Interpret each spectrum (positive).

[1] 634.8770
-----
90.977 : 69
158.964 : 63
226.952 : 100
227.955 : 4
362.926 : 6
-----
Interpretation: Reads as inorganic or metal-containing ion. Estimated probability 0.80. Observed at 495 s.

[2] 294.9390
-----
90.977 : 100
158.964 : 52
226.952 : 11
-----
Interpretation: Reads as inorganic or metal-containing ion. Estimated probability 0.80. Observed at 496 s.

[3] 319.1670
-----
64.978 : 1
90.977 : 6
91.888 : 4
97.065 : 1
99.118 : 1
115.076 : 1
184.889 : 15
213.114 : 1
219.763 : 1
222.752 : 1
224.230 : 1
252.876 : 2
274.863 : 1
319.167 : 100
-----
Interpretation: Low-mass fragments fit 115.076 C6H11O2+, 97.065 C6H9O+. Observed at 497 s.

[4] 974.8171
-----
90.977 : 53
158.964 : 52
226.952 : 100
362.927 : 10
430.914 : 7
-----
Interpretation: Likely salt cluster ion: C14H10O24F6Na13+. Estimated probability 0.88. Observed at 497 s.

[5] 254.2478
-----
55.055 : 8 "C4H7+"
57.070 : 12 "C4H9+"
60.045 : 19 "C2H6NO+"
69.070 : 32 "C5H9+"
71.086 : 6 "C5H11+"
83.086 : 23 "C6H11+"
85.101 : 6 "C6H13+"
87.044 : 12
97.101 : 16 "C7H13+"
111.117 : 13 "C8H15+"
125.133 : 7 "C9H17+"
167.086 : 8
212.238 : 35 "C14H30N+"
254.248 : 100 "C16H32NO+ precursor"
-----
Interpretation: C16H32NO+; most likely C16H31NO as [M+H]+. No structure assigned. Estimated probability 0.81. Observed at 497 s.

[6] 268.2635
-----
55.055 : 17 "C4H7+"
57.070 : 25 "C4H9+"
60.045 : 25 "C2H6NO+"
69.070 : 46 "C5H9+"
71.086 : 13 "C5H11+"
83.086 : 37 "C6H11+"
90.977 : 41
97.101 : 29 "C7H13+"
111.117 : 18 "C8H15+"
125.133 : 8 "C9H17+"
158.964 : 8
226.253 : 51 "C15H32N+"
227.257 : 8
268.264 : 100 "C17H34NO+ precursor"
-----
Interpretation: Ion formula probably C17H34NO+. Estimated probability 0.88. Observed at 498 s.

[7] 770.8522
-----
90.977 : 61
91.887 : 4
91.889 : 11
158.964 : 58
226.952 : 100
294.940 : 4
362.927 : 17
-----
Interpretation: Likely salt cluster ion: C11H11O22Na12+. This scan alone may not settle the call. Estimated probability 0.83. Observed at 498 s.

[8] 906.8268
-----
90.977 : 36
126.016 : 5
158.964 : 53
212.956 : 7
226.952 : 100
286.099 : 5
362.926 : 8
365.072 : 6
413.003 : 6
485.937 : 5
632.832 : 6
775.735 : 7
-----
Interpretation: Likely salt cluster ion: C13H9O22F6Na12+. This scan alone may not settle the call. Estimated probability 0.70. Observed at 498 s.

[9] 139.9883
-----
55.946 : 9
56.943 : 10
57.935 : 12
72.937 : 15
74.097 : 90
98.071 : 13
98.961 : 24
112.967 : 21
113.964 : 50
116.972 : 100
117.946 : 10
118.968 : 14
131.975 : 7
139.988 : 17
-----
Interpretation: Reads as inorganic or metal-containing ion. Estimated probability 0.80. Observed at 499 s.

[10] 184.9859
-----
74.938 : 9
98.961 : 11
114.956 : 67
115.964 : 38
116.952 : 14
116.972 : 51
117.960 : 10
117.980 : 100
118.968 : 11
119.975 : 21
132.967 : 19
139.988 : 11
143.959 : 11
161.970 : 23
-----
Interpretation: Reads as inorganic or metal-containing ion. Estimated probability 0.80. Observed at 499 s.

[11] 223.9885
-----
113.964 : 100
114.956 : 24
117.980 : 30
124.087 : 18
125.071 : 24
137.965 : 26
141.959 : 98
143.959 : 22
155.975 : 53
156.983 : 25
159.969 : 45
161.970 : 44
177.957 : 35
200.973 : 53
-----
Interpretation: Reads as inorganic or metal-containing ion. Estimated probability 0.80. Observed at 499 s.

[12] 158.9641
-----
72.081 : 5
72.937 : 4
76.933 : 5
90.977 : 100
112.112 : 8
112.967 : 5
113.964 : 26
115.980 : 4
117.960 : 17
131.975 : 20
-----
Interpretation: Reads as inorganic or metal-containing ion. Estimated probability 0.80. Observed at 499 s.

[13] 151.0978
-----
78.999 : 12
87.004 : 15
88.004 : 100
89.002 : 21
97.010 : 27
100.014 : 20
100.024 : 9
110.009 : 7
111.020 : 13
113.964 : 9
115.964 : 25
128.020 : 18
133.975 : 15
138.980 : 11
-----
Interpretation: Ion formula probably C7H11N4+. Another ion of the same compound would help confirm this. Some main peaks are unassigned, so the spectrum may be mixed. Observed at 500 s.

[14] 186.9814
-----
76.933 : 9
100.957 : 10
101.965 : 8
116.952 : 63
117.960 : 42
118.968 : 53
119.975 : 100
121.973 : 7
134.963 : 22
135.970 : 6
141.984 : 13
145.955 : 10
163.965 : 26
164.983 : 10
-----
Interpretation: Reads as inorganic or metal-containing ion. Estimated probability 0.80. Observed at 500 s.

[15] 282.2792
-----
57.070 : 25 "C4H9+"
60.045 : 22 "C2H6NO+"
69.070 : 33 "C5H9+"
71.086 : 17 "C5H11+"
73.029 : 15
83.086 : 36 "C6H11+"
89.060 : 52
90.977 : 17
97.101 : 25 "C7H13+"
111.117 : 14 "C8H15+"
133.086 : 22
240.269 : 27 "C16H34N+"
241.884 : 20
282.279 : 100 "C18H36NO+ precursor"
-----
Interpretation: Composition C18H36NO+; not identified further. Estimated probability 1.00. Observed at 500 s.
Chance of each structure: N-[(2S,3R)-3-hydroxyhexadecan-2-yl]acetamide, CCCCCCCCCCCCCC(O)C(C)NC(C)=O as [M+H-H2O]+ (25%) | N-[(E)-hexadec-2-enyl]acetamide, CCCCCCCCCCCCCC=CCNC(C)=O as [M+H]+ (4%) | other (71%)

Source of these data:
Mass spectrometer: Q Exactive
Study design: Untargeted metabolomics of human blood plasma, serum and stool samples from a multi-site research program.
Run type: blank
Title: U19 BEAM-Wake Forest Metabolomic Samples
